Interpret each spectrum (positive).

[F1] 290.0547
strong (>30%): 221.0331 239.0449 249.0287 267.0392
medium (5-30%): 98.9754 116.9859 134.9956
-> Reads as calcium adduct ion (CaC9H16NO7+). Confidence 0.70. RT = 0.3 min

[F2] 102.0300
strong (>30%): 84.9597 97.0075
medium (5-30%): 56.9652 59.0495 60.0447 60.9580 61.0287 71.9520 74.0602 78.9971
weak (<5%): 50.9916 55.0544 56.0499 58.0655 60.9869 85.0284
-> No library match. Formula: undetermined. By mass alone: 61.0287 C2H5O2+. RT = 0.5 min

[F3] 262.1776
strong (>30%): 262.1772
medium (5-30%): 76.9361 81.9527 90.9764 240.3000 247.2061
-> Ion formula C14H25NNaO2+; adduct and structure open. This ion alone may not settle the call. RT = 4.8 min

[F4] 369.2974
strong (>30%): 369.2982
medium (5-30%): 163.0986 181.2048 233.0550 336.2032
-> Ion formula C20H42NaO4+; adduct and structure open. This ion alone may not settle the call. RT = 7.9 min

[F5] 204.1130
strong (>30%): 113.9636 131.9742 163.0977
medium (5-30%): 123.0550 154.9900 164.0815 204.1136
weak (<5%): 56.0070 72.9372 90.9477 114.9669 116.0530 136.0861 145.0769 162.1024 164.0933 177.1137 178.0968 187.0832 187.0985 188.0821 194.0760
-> Tentative composition C11H14N3O+. The call may need more than this one scan. Much of the strong signal is not assigned to this ion. RT = 11.7 min

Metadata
Instrument: Q Exactive
Study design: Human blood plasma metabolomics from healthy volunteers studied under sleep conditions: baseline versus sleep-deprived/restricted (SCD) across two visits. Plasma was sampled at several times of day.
Method: C18 positive mode Q Exactive
Run type: blank
Study: ONR Primary - Human-Plasma
MassIVE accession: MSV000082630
